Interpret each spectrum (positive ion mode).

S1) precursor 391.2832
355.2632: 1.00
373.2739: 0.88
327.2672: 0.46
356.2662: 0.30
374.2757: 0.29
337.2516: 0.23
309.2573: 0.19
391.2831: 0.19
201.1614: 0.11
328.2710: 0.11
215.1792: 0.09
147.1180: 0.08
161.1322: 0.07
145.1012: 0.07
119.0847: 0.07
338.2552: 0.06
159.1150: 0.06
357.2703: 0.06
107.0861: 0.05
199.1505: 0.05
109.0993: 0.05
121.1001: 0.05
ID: [M+H]+ of C24H38O4; best candidate, uncertain: 12-Ketolithocholic acid, CC(CCC(=O)O)C1CCC2C3CCC4CC(O)CCC4(C)C3CC(=O)C12C. Class: Steroids and steroid derivatives. It comes off at 3.7 min.
Assigned peaks: 391.2831 C24H39O4+ precursor; 373.2739 C24H37O3+; 355.2632 C24H35O2+; 337.2516 C24H33O+; 327.2672 C23H35O+; 309.2573 C23H33+; 215.1792 C16H23+; 161.1322 C12H17+; 145.1012 C11H13+; 121.1001 C9H13+; 119.0847 C9H11+; 107.0861 C8H11+
Candidates for C24H38O4 [M+H]+, with the chance of each: 12-Ketolithocholic acid, CC(CCC(=O)O)C1CCC2C3CCC4CC(O)CCC4(C)C3CC(=O)C12C 59%; CC(CCC(=O)O)C1CCC2C3CCC4CCCCC4(C)C3C(=O)C(O)C12C 7%; 3beta-Hydroxy-11-oxo-5beta-cholan-24-oic Acid, CC(CCC(=O)O)C1CCC2C3CCC4CC(O)CCC4(C)C3C(=O)CC12C 4%; 3a,7k-chenodeoxy-cholic-acid, CC(CCC(=O)O)C1CCC2C3C(=O)CC4CC(O)CCC4(C)C3CCC12C 4%; 7beta-Hydroxy-12-oxo-5beta-cholan-24-oic Acid, CC(CCC(=O)O)C1CCC2C3C(O)CC4CCCCC4(C)C3CC(=O)C12C 4%; something else 22%

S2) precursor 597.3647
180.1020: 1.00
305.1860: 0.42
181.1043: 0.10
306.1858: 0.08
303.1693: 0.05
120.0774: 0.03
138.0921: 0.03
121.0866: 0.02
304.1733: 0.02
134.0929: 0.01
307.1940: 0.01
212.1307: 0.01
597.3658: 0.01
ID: [M+H]+ of C33H48N4O6, probably Stercobilinogen, CCC1C(=O)NC(Cc2[nH]c(Cc3[nH]c(CC4NC(=O)C(C)C4CC)c(C)c3CCC(=O)O)c(CCC(=O)O)c2C)C1C. Class: Tetrapyrroles and derivatives. It comes off at 3.6 min.
Assigned peaks: 597.3658 C33H49N4O6+ precursor; 306.1858 C21H24NO+; 305.1860 C17H25N2O3+; 303.1693 C17H23N2O3+; 180.1020 C10H14NO2+
Candidates for C33H48N4O6 [M+H]+, with the chance of each: Stercobilinogen, CCC1C(=O)NC(Cc2[nH]c(Cc3[nH]c(CC4NC(=O)C(C)C4CC)c(C)c3CCC(=O)O)c(CCC(=O)O)c2C)C1C 72%; something else 28%

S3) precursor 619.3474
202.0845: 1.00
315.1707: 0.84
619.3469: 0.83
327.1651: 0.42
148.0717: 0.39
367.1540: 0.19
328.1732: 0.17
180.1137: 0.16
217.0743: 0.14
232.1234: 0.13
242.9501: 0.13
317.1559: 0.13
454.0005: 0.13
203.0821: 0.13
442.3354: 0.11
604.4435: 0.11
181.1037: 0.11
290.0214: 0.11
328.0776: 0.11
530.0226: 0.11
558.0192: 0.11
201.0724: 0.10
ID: [M+Na]+ of C33H48N4O6, probably Stercobilinogen, CCC1C(=O)NC(Cc2[nH]c(Cc3[nH]c(CC4NC(=O)C(C)C4CC)c(C)c3CCC(=O)O)c(CCC(=O)O)c2C)C1C. This scan alone may not settle the call. It comes off at 3.6 min.
Assigned peaks: 619.3469 C33H48N4NaO6+ precursor; 442.3354 C31H42N2+•; 367.1540 C22H23O5+; 328.0776 C15H15NNaO6+; 317.1559 C14H22N4NaO3+; 232.1234 C18H16+•; 217.0743 C15H9N2+; 202.0845 C12H12NO2+; 201.0724 C7H14NaO5+; 180.1137 C11H16O2+•; 148.0717 C4H10N3O3+
Candidates for C33H48N4O6 [M+Na]+, with the chance of each: Stercobilinogen, CCC1C(=O)NC(Cc2[nH]c(Cc3[nH]c(CC4NC(=O)C(C)C4CC)c(C)c3CCC(=O)O)c(CCC(=O)O)c2C)C1C 71%; something else 29%

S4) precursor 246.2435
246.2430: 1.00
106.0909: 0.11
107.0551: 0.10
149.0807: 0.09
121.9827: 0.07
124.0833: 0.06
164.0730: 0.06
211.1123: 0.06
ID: Best ion formula, uncertain: C14H32NO2+. This scan alone may not settle the call. It comes off at 3.1 min.

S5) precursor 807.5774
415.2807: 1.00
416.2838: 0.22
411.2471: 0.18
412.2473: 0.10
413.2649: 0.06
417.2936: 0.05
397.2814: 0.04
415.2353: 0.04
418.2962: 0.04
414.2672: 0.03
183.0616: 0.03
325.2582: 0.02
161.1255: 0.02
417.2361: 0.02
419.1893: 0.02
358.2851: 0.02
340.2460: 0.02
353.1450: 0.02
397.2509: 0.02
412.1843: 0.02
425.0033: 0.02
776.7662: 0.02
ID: Composition C48H80NaO8+; not identified further. This scan alone may not settle the call. It comes off at 3.8 min.
Assigned peaks: 417.2936 C24H42NaO4+; 411.2471 C24H36NaO4+

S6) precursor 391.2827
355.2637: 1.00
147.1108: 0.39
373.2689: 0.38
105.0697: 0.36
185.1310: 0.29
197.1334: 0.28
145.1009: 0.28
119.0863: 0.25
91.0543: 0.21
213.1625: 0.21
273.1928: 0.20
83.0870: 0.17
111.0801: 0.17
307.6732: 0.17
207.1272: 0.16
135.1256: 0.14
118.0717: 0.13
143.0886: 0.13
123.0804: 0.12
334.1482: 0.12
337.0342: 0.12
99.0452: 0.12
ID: Composition C24H39O4+; not identified further. It comes off at 3.1 min.

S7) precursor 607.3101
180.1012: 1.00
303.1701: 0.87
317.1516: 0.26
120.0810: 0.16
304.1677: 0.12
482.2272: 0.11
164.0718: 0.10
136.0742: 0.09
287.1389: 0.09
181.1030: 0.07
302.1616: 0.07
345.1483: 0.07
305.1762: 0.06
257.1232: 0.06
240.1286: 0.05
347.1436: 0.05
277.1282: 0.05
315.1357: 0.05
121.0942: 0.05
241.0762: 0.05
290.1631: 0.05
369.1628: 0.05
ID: Ion C33H43N4O7+, likely [M+H]+ of C33H42N4O7; structure open. Class: Tetrapyrroles and derivatives. It comes off at 2.9 min.
Assigned peaks: 482.2272 C26H32N3O6+; 369.1628 C17H25N2O7+; 345.1483 C23H21O3+; 317.1516 C22H21O2+; 315.1357 C22H19O2+; 304.1677 C21H22NO+; 303.1701 C17H23N2O3+; 290.1631 C19H20N3+; 287.1389 C16H19N2O3+; 257.1232 C10H17N4O4+; 180.1012 C10H14NO2+; 120.0810 C8H10N+

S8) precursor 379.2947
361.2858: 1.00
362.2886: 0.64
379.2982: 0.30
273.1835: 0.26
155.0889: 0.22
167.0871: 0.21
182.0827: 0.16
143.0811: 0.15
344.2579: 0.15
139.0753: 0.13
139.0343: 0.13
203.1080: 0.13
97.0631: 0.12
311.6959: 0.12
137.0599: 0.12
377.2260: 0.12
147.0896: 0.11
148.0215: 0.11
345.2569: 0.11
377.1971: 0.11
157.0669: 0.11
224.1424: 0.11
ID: Best ion formula, uncertain: C22H39N2O3+. It comes off at 3.2 min.

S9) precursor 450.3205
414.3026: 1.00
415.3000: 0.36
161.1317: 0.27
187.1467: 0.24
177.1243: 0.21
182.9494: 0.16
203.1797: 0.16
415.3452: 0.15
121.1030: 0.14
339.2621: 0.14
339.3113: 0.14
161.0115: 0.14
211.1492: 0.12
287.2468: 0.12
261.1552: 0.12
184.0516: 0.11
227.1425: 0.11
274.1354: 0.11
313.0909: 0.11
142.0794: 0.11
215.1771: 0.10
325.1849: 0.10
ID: Composition C26H44NO5+; not identified further. It comes off at 3.6 min.

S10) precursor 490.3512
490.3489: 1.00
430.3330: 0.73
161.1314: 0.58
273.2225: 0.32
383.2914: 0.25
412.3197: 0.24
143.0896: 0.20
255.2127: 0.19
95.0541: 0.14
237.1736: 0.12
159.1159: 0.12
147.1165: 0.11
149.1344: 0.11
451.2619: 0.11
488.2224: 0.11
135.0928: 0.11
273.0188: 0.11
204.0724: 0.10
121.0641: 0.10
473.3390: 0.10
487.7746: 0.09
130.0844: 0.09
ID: Best ion formula, uncertain: C29H48NO5+. It comes off at 3.1 min.

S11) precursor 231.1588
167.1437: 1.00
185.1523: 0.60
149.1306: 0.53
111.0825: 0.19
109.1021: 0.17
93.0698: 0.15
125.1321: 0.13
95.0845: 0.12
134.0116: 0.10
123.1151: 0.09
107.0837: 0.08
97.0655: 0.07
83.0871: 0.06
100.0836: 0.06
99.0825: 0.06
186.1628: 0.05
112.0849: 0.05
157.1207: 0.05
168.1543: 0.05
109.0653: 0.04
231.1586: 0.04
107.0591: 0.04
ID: Composition C12H23O4+; not identified further. This scan alone may not settle the call. It comes off at 3.2 min.

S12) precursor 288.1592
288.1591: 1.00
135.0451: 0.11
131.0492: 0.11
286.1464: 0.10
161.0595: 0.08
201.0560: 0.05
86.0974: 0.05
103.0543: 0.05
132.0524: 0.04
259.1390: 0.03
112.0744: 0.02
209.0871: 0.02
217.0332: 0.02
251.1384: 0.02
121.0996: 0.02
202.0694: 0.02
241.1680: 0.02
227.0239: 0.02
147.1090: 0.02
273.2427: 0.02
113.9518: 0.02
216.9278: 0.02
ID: Composition C17H22NO3+; not identified further. It comes off at 3.8 min.

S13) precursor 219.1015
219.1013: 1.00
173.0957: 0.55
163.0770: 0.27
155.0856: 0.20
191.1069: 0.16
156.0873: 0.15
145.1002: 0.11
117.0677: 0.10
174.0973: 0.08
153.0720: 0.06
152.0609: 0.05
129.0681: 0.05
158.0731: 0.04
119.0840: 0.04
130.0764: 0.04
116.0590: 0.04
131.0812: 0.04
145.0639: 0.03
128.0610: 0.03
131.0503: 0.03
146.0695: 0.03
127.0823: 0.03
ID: Ion C13H15O3+, likely [M+H]+ of C13H14O3; structure open. This scan alone may not settle the call. It comes off at 2.9 min.
Assigned peaks: 219.1013 C13H15O3+ precursor; 191.1069 C12H15O2+; 173.0957 C12H13O+; 155.0856 C12H11+; 145.1002 C11H13+; 145.0639 C10H9O+
Candidates for C13H14O3 [M+H]+, with the chance of each: 2-(2-methyl-3-oxo-1,2-dihydroinden-5-yl)propanoic acid, CC1Cc2ccc(C(C)C(=O)O)cc2C1=O 11%; something else 89%

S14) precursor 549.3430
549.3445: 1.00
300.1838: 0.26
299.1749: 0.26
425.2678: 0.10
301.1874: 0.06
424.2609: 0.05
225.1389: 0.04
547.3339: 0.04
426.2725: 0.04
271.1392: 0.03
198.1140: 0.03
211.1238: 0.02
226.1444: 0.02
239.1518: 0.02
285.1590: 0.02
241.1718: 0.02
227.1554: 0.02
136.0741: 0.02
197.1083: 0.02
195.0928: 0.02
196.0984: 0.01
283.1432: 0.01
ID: Ion C32H45N4O4+, likely [M+H]+ of C32H44N4O4; structure open. This scan alone may not settle the call. It comes off at 3.1 min.
Assigned peaks: 549.3445 C32H45N4O4+ precursor; 425.2678 C27H37O4+; 424.2609 C30H34NO+; 300.1838 C18H24N2O2+•; 299.1749 C18H23N2O2+; 285.1590 C17H21N2O2+; 283.1432 C17H19N2O2+; 271.1392 C11H19N4O4+; 226.1444 C12H20NO3+; 225.1389 C15H17N2+

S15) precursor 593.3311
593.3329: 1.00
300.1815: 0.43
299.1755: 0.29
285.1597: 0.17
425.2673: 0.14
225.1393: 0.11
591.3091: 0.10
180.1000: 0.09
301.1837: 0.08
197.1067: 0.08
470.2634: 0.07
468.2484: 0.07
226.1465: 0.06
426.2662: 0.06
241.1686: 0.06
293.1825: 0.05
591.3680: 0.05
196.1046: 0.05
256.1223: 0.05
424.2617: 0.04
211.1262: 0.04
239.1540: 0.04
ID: Best ion formula, uncertain: C33H45N4O6+. It comes off at 2.9 min.
Assigned peaks: 593.3329 C33H45N4O6+ precursor; 470.2634 C26H36N3O5+; 468.2484 C26H34N3O5+; 426.2662 C29H34N2O+•; 424.2617 C30H34NO+; 300.1815 C18H24N2O2+•; 299.1755 C18H23N2O2+; 285.1597 C17H21N2O2+; 256.1223 C20H16+•; 241.1686 C16H21N2+; 239.1540 C16H19N2+; 226.1465 C15H18N2+•; 197.1067 C13H13N2+; 180.1000 C8H12N4O+•
Candidates for C33H44N4O6 [M+H]+, with the chance of each: Urobilinogen, CCC1=C(C)C(Cc2[nH]c(Cc3[nH]c(CC4NC(=O)C(C)=C4CC)c(C)c3CCC(=O)O)c(CCC(=O)O)c2C)NC1=O 46%; something else 54%

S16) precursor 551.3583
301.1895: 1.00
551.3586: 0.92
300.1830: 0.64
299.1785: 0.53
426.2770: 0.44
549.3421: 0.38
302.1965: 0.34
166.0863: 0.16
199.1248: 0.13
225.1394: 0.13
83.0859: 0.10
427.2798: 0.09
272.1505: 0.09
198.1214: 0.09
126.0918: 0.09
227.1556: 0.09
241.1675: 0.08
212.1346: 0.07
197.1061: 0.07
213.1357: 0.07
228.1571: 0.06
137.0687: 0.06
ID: Small ions: 126.0918 C7H12NO+, 83.0859 C6H11+. No formula scored well. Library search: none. It comes off at 3.1 min.

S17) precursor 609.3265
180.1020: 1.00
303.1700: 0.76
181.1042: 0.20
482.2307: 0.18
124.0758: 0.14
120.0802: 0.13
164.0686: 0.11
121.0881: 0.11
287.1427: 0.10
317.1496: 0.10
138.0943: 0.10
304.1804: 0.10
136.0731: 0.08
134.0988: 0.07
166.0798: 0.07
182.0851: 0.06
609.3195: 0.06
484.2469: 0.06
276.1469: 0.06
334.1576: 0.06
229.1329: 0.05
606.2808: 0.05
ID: Best ion formula, uncertain: C33H45N4O7+. Class: Tetrapyrroles and derivatives. It comes off at 3.0 min.
Assigned peaks: 609.3195 C33H45N4O7+ precursor; 484.2469 C31H34NO4+; 482.2307 C31H32NO4+; 317.1496 C17H21N2O4+; 304.1804 C20H22N3+; 303.1700 C17H23N2O3+; 287.1427 C21H19O+; 276.1469 C18H18N3+; 229.1329 C14H17N2O+; 180.1020 C10H14NO2+; 164.0686 C7H8N4O+•; 124.0758 C7H10NO+; 121.0881 C8H11N+•; 120.0802 C8H10N+

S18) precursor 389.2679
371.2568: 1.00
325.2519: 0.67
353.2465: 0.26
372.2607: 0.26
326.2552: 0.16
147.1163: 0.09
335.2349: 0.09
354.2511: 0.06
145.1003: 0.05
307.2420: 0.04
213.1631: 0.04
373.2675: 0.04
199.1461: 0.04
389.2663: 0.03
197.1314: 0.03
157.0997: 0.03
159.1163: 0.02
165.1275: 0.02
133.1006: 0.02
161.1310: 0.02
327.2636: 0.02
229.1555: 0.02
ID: Tentatively 3,12-Diketocholanic acid, CC(CCC(=O)O)C1CCC2C3CCC4CC(=O)CCC4(C)C3CC(=O)C12C or a related isomer (C24H36O4, [M+H]+). Class: Steroids and steroid derivatives. It comes off at 3.9 min.
Assigned peaks: 389.2663 C24H37O4+ precursor; 371.2568 C24H35O3+; 353.2465 C24H33O2+; 335.2349 C24H31O+; 325.2519 C23H33O+; 307.2420 C23H31+; 213.1631 C16H21+; 147.1163 C11H15+; 145.1003 C11H13+
Candidates for C24H36O4 [M+H]+, with the chance of each: 3,12-Diketocholanic acid, CC(CCC(=O)O)C1CCC2C3CCC4CC(=O)CCC4(C)C3CC(=O)C12C 32%; 7,12-Dioxo-5beta-cholan-24-oic acid, CC(CCC(=O)O)C1CCC2C3C(=O)CC4CCCCC4(C)C3CC(=O)C12C 5%; something else 63%

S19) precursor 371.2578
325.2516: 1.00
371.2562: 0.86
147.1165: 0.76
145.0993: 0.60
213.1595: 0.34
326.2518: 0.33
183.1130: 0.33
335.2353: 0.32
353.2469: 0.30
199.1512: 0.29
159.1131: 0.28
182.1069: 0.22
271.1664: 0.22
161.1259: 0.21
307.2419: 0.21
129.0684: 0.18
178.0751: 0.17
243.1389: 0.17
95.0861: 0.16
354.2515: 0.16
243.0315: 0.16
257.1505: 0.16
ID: Composition C24H35O3+; not identified further. This scan alone may not settle the call. Much of the strong signal is not assigned to this ion. It comes off at 3.9 min.

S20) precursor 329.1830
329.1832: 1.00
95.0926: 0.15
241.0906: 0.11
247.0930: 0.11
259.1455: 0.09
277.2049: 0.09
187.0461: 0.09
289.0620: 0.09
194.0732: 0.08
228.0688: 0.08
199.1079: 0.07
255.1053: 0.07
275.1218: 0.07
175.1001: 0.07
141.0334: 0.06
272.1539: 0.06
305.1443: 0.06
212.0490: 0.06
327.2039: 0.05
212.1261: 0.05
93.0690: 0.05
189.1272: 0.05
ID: Best ion formula, uncertain: C17H26N2NaO3+. Another ion of the same compound would help confirm this. It comes off at 3.0 min.

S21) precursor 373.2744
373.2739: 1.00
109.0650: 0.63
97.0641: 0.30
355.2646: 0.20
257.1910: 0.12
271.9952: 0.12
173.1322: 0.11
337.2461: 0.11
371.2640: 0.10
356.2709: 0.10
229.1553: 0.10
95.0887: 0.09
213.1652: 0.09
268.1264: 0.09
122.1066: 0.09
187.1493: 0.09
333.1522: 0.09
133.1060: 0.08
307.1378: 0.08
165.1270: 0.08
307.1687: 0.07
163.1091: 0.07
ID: Composition C24H37O3+; not identified further. It comes off at 4.9 min.

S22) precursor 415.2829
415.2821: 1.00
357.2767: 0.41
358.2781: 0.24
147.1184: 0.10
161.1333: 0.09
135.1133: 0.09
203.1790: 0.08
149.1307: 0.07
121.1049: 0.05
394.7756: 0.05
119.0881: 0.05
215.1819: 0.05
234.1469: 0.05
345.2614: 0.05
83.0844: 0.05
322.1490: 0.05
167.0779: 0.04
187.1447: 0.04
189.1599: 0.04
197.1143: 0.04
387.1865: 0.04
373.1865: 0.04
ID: Tentatively ChenoDeoxyCholic acid, CC(CCC(=O)O)C1CCC2C3C(O)CC4CC(O)CCC4(C)C3CCC12C or a related isomer (C24H40O4, [M+Na]+). It comes off at 4.2 min.

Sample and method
Species: Homo sapiens
Instrument: maXis
Method: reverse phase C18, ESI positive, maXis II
Extract: methanol-water (1:1)
Material: feces
Clinical group: healthy
Study: twin study
MassIVE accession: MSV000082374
